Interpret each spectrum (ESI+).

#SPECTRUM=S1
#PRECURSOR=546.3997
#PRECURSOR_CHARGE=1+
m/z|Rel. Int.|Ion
85.1013|21|C6H13+
87.0442|10|C4H7O2+
89.0598|100|
93.0700|4|C7H9+
119.0491|3|
121.0649|38|C8H9O+
131.0703|3|
133.0860|67|
135.0803|5|C9H11O+
147.0806|10|C10H11O+
149.0963|10|C10H13O+
163.1114|5|C11H15O+
165.0911|23|C10H13O2+
177.1125|19|
191.1068|3|
209.1176|10|C12H17O3+
247.2058|25|C17H27O+
291.2322|34|C19H31O2+
315.1809|3|
335.2577|7|
403.2334|17|C20H35O8+
529.3738|19|C29H53O8+ (loss of NH3)
$$$$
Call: Tentatively CCCCCCCCCc1ccc(OCCOCCOCCOCCOCCOCCOCCO)cc1 or a related isomer (C29H52O8, [M+NH4]+). (p = 0.52). It comes off at 643 s.
Candidates for C29H52O8 [M+NH4]+, with the chance of each: CCCCCCCCCc1ccc(OCCOCCOCCOCCOCCOCCOCCO)cc1: 0.22 | CCCCCCC(C)(C)c1ccc(OCCOCCOCCOCCOCCOCCOCCO)cc1: 0.18 | something else: 0.60

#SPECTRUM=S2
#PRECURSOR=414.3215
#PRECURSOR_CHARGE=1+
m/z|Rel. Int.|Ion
85.1013|20|C6H13+
89.0598|51|
91.0544|2|
93.0699|7|C7H9+
95.0492|2|
121.0648|71|C8H9O+
133.0860|24|
147.0807|6|C10H11O+
165.0911|46|C10H13O2+
177.1124|8|
183.1019|4|C10H15O3+
209.1174|13|C12H17O3+
227.1280|3|
247.2056|5|
271.1542|100|C14H23O5+
291.2320|5|
396.4204|4|
397.2951|8|C23H41O5+ (loss of NH3)
$$$$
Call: Likely formula C23H40O5 ([M+NH4]+, ion C23H44NO5+). (p = 1.00). It comes off at 643 s.
Candidates for C23H40O5 [M+NH4]+, with the chance of each: CCCCCCC(C)(C)c1ccc(OCCOCCOCCOCCO)cc1: 0.30 | something else: 0.70

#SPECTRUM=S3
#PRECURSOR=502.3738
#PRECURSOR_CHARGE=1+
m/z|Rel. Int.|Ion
85.1013|22|C6H13+
87.0443|7|C4H7O2+
89.0598|100|
93.0699|5|C7H9+
119.0495|3|
121.0649|55|C8H9O+
133.0860|61|
135.0803|7|C9H11O+
147.0806|12|C10H11O+
149.0967|11|C10H13O+
163.1119|5|C11H15O+
165.0912|43|C10H13O2+
177.1127|18|
177.1274|3|
209.1172|16|C12H17O3+
247.2060|23|C17H27O+
271.1542|6|C14H23O5+
291.2321|38|
315.1801|4|
335.2569|5|
359.2069|46|C18H31O7+
485.3480|24|C27H49O7+ (loss of NH3)
$$$$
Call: Tentatively CCCCCCCCCc1ccc(OCCOCCOCCOCCOCCOCCO)cc1 or a related isomer (C27H48O7, [M+NH4]+). (p = 0.51). It comes off at 644 s.
Candidates for C27H48O7 [M+NH4]+, with the chance of each: CCCCCCC(C)(C)c1ccc(OCCOCCOCCOCCOCCOCCO)cc1: 0.21 | CCCCCCCCCc1ccc(OCCOCCOCCOCCOCCOCCO)cc1: 0.14 | something else: 0.65

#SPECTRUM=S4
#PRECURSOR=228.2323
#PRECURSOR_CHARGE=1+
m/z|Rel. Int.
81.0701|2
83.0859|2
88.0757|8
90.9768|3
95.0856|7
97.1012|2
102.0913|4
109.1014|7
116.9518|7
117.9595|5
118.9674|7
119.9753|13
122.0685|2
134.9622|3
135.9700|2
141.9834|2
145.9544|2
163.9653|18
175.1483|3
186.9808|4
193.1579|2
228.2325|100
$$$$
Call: Ion formula C14H30NO+; adduct and structure open. It comes off at 644 s.

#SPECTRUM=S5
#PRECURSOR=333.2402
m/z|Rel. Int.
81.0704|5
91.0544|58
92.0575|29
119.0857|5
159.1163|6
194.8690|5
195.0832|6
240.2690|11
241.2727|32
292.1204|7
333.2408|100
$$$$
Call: A weak lead: FA 19:2;O, C19H34O3, [M+Na]+. It comes off at 646 s.

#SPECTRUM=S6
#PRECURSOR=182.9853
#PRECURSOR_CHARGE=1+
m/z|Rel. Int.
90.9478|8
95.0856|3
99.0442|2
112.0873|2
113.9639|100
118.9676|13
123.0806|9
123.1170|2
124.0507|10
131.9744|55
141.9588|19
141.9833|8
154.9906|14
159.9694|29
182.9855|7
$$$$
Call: Reads as inorganic or metal-containing ion. This scan alone may not settle the call. (p = 0.78). It comes off at 649 s.

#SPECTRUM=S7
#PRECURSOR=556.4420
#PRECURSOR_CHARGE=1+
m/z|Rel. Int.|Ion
85.1015|17|C6H13+
87.0443|5|C4H7O2+
89.0599|100|C4H9O2+
97.1012|3|
99.1165|3|
107.0702|2|
111.1170|4|
113.1329|2|
117.0914|9|C6H13O2+
131.0706|3|
133.0860|51|C6H13O3+
177.1125|17|C8H17O4+
213.2228|3|
257.2482|5|C16H33O2+
283.1743|2|
301.2735|4|
371.2270|3|
539.4172|11|C28H59O9+ (loss of NH3)
$$$$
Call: Tentatively Octaethylene glycol monododecyl ether, CCCCCCCCCCCCOCCOCCOCCOCCOCCOCCOCCOCCO or a related isomer (C28H58O9, [M+NH4]+). (p = 0.58). It comes off at 651 s.
Candidates for C28H58O9 [M+NH4]+, with the chance of each: Octaethylene glycol monododecyl ether, CCCCCCCCCCCCOCCOCCOCCOCCOCCOCCOCCOCCO: 0.58 | something else: 0.42

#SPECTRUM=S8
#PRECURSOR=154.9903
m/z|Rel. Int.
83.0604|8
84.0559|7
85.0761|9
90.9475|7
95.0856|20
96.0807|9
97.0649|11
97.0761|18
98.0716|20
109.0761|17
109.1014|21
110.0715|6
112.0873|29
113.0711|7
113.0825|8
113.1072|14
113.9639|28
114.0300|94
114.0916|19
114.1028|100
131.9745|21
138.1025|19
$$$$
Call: No confident formula. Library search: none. It comes off at 653 s.

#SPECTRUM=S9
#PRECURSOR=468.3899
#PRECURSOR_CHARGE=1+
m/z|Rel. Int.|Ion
85.1014|15|C6H13+
87.0442|2|
89.0599|100|
97.1013|4|C7H13+
99.1169|3|
107.0704|3|
111.1168|3|
117.0913|3|
133.0861|47|
177.1124|14|
195.1232|2|
257.2480|7|C16H33O2+
283.1754|12|C12H27O7+
301.2734|3|
451.3634|19|C24H51O7+ (loss of NH3)
$$$$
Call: Likely formula C24H50O7 ([M+NH4]+, ion C24H54NO7+). Likely class: Organooxygen compounds. (p = 0.82). It comes off at 654 s.
Candidates for C24H50O7 [M+NH4]+, with the chance of each: Hexaethylene glycol monododecyl ether, CCCCCCCCCCCCOCCOCCOCCOCCOCCOCCO: 0.38 | CCCCCCCCCCC(C)OCCOCCOCCOCCOCCOCCO (in silico): 0.05 | something else: 0.57

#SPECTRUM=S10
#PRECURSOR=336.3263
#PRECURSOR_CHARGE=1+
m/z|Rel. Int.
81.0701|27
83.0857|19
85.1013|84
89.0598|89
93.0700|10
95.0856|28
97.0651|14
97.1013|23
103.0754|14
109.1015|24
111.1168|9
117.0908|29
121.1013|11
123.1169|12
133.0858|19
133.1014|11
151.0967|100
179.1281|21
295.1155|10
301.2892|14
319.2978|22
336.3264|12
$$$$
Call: Ion formula probably C22H42NO+. This scan alone may not settle the call. It comes off at 654 s.

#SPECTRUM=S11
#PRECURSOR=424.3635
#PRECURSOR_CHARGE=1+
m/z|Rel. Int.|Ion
85.1014|18|C6H13+
87.0442|2|
89.0599|100|
97.1012|4|
99.1169|3|
107.0704|4|
111.1169|2|
117.0910|2|
130.0861|2|
133.0860|54|
151.0968|4|
177.1124|10|
195.1230|3|
239.1491|17|C10H23O6+
257.2478|5|
407.3372|23|C22H47O6+ (loss of NH3)
$$$$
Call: Likely Laureth-5, CCCCCCCCCCCCOCCOCCOCCOCCOCCO or a close isomer (C22H46O6, [M+NH4]+). Likely class: Organooxygen compounds. (p = 0.82). It comes off at 655 s.
Candidates for C22H46O6 [M+NH4]+, with the chance of each: Laureth-5, CCCCCCCCCCCCOCCOCCOCCOCCOCCO: 0.82 | something else: 0.18

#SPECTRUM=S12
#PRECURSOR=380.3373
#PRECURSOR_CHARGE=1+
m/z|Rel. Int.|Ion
85.1014|17|C6H13+
89.0599|100|
97.1015|3|
99.1169|2|
107.0704|7|C4H11O3+
133.0861|38|
151.0967|5|C6H15O4+
177.1123|10|
195.1230|33|C8H19O5+
257.2480|3|
363.3111|37|C20H43O5+ (loss of NH3)
$$$$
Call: Likely 3,6,9,12-Tetraoxatetracosan-1-ol, CCCCCCCCCCCCOCCOCCOCCOCCO or a close isomer (C20H42O5, [M+NH4]+). Likely class: Organooxygen compounds. (p = 0.83). It comes off at 655 s.
Candidates for C20H42O5 [M+NH4]+, with the chance of each: 3,6,9,12-Tetraoxatetracosan-1-ol, CCCCCCCCCCCCOCCOCCOCCOCCO: 0.83 | 2-[2-[2-[2-(3-methylundecoxy)ethoxy]ethoxy]ethoxy]ethanol, CCCCCCCCC(C)CCOCCOCCOCCOCCO: 0.06 | something else: 0.11

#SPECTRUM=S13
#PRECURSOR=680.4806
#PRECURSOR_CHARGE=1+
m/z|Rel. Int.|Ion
327.0782|12|C18H16O4P+
383.1415|34|C22H24O4P+
439.2041|54|C26H32O4P+
495.2666|100|C30H40O4P+
551.3295|54|C34H48O4P+
607.3922|50|C38H56O4P+ (loss of C4H11N)
663.4553|29|C42H64O4P+ (loss of NH3)
$$$$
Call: [M+NH4]+ of C42H63O4P, probably Tris(2,4-di-tert-butylphenyl)phosphate, CC(C)(C)c1ccc(OP(=O)(Oc2ccc(C(C)(C)C)cc2C(C)(C)C)Oc2ccc(C(C)(C)C)cc2C(C)(C)C)c(C(C)(C)C)c1. (p = 0.84). It comes off at 656 s.
Candidates for C42H63O4P [M+NH4]+, with the chance of each: Tris(2,4-di-tert-butylphenyl)phosphate, CC(C)(C)c1ccc(OP(=O)(Oc2ccc(C(C)(C)C)cc2C(C)(C)C)Oc2ccc(C(C)(C)C)cc2C(C)(C)C)c(C(C)(C)C)c1: 0.84 | something else: 0.16

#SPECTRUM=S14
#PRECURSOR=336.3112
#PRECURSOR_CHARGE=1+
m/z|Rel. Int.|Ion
81.0701|51|C6H9+
83.0857|35|C6H11+
85.1014|21|C6H13+
89.0598|100|
93.0701|12|C7H9+
95.0856|55|C7H11+
97.1013|33|C7H13+
100.0757|10|
107.0857|13|C8H11+
109.1013|40|C8H13+
111.1170|16|C8H15+
119.0856|10|C9H11+
121.1013|19|C9H13+
123.1170|21|C9H15+
133.0861|28|
133.1014|14|C10H13+
135.1170|14|C10H15+
147.1170|10|C11H15+
149.1327|10|C11H17+
151.0967|74|C6H15O4+
301.2894|30|
319.3022|37|
$$$$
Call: Likely Triethylene Glycol Monododecyl Ether, CCCCCCCCCCCCOCCOCCOCCO or a close isomer (C18H38O4, [M+NH4]+). (p = 0.77). It comes off at 657 s.
Candidates for C18H38O4 [M+NH4]+, with the chance of each: Triethylene Glycol Monododecyl Ether, CCCCCCCCCCCCOCCOCCOCCO: 0.77 | 2-[2-[2-(3-methylundecoxy)ethoxy]ethoxy]ethanol, CCCCCCCCC(C)CCOCCOCCOCCO: 0.03 | something else: 0.20

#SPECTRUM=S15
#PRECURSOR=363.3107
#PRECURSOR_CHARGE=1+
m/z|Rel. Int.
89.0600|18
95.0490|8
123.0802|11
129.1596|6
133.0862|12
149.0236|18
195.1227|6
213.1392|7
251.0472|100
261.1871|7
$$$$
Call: Ion formula C20H43O5+; adduct and structure open. It comes off at 657 s.

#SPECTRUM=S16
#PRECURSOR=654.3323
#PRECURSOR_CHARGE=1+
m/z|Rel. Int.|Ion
83.0494|7|C5H7O+
95.0859|2|
147.1169|11|C11H15+
239.0463|5|C11H12O4P+
337.0244|38|C11H15O8P2+
393.0883|15|C15H23O8P2+
465.2238|2|
469.1189|12|C21H27O8P2+
525.1805|38|C25H35O8P2+
581.2430|100|C29H43O8P2+ (loss of C4H11N)
637.3066|79|C33H51O8P2+ (loss of NH3)
$$$$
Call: [M+NH4]+ of C33H50O8P2; best candidate, uncertain: CC(C)(C)c1ccc(OP2(=O)OCC3(CO2)COP(=O)(Oc2ccc(C(C)(C)C)cc2C(C)(C)C)OC3)c(C(C)(C)C)c1. (p = 0.66). It comes off at 663 s.
Candidates for C33H50O8P2 [M+NH4]+, with the chance of each: CC(C)(C)c1ccc(OP2(=O)OCC3(CO2)COP(=O)(Oc2ccc(C(C)(C)C)cc2C(C)(C)C)OC3)c(C(C)(C)C)c1: 0.66 | something else: 0.34

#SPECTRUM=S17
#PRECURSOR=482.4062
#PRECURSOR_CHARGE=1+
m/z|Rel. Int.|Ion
85.0763|12|
85.1014|5|C6H13+
87.0442|3|
89.0598|100|
130.0863|3|
133.0862|66|
151.0967|3|
177.1125|21|
195.1233|5|C8H19O5+
239.1496|4|
283.1757|58|C12H27O7+
477.6843|2|
$$$$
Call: Likely formula C25H52O7 ([M+NH4]+, ion C25H56NO7+). Likely class: Organooxygen compounds. (p = 0.88). It comes off at 664 s.
Candidates for C25H52O7 [M+NH4]+, with the chance of each: CCCCCCCCCCCCCOCCOCCOCCOCCOCCOCCO: 0.27 | CCCCCCCCCCCC(C)OCCOCCOCCOCCOCCOCCO (in silico): 0.08 | something else: 0.65

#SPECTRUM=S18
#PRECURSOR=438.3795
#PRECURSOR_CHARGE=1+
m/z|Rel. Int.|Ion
85.1014|8|C6H13+
89.0599|100|
107.0702|4|C4H11O3+
133.0861|78|
151.0970|8|C6H15O4+
177.1124|10|
195.1229|6|C8H19O5+
239.1494|72|C10H23O6+
421.3514|3|
$$$$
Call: Likely formula C23H48O6 ([M+NH4]+, ion C23H52NO6+). (p = 0.89). It comes off at 664 s.
Candidates for C23H48O6 [M+NH4]+, with the chance of each: 2-[2-[2-[2-(2-tridecoxyethoxy)ethoxy]ethoxy]ethoxy]ethanol, CCCCCCCCCCCCCOCCOCCOCCOCCOCCO: 0.20 | CCCCCCCCCCCC(C)OCCOCCOCCOCCOCCO (in silico): 0.11 | something else: 0.69

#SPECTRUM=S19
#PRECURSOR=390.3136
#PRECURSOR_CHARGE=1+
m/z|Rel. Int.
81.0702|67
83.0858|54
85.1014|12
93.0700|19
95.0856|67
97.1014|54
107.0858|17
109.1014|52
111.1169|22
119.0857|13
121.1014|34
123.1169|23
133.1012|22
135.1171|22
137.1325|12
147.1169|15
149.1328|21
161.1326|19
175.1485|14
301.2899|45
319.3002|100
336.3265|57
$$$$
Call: Low-mass fragments fit 161.1326 C12H17+, 149.1328 C11H17+, 147.1169 C11H15+, 137.1325 C10H17+, 135.1171 C10H15+, 133.1012 C10H13+, 123.1169 C9H15+, 121.1014 C9H13+, 119.0857 C9H11+, 111.1169 C8H15+, 109.1014 C8H13+, 107.0858 C8H11+, 97.1014 C7H13+, 95.0856 C7H11+, 93.0700 C7H9+, 85.1014 C6H13+, 83.0858 C6H11+, 81.0702 C6H9+. No confident formula. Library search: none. It comes off at 667 s.

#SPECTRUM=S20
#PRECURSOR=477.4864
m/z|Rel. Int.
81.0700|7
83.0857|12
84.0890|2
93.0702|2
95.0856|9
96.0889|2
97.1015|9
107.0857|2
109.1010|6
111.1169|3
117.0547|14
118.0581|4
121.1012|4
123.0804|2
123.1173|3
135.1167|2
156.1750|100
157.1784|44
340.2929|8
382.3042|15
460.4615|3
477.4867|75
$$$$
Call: Low-mass fragments fit 156.1750 C10H22N+, 117.0547 C5H9O3+, 109.1010 C8H13+, 97.1015 C7H13+, 95.0856 C7H11+, 83.0857 C6H11+, 81.0700 C6H9+. No confident formula. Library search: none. It comes off at 669 s.

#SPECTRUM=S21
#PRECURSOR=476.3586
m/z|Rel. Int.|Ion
81.0700|4|C6H9+
83.0857|8|C6H11+
95.0857|5|C7H11+
97.1013|6|C7H13+
109.1012|4|
111.1168|2|
117.0547|17|C5H9O3+
121.1013|3|
123.1167|3|
156.1749|100|C10H22N+
339.2897|7|C21H39O3+
381.3006|7|C23H41O4+ (loss of C2H9NO3)
459.4560|4|
$$$$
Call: Ion formula C25H50NO7+; adduct and structure open. This scan alone may not settle the call. (p = 0.95). It comes off at 669 s.

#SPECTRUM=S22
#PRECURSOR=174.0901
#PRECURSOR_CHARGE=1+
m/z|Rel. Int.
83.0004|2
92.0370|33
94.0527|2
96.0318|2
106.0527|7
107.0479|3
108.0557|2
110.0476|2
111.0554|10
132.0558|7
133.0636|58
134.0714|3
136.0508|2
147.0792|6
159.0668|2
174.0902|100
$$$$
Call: Low-mass fragments fit 134.0714 C7H8N3+, 132.0558 C7H6N3+. No confident formula. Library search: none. It comes off at 670 s.

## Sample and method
Source given for the study: environmental samples
Acquired on: Q Exactive
Sample: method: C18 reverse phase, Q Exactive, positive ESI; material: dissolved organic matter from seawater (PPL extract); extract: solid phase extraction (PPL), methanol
Project: Lab ETNP 2017 and 2018
Repository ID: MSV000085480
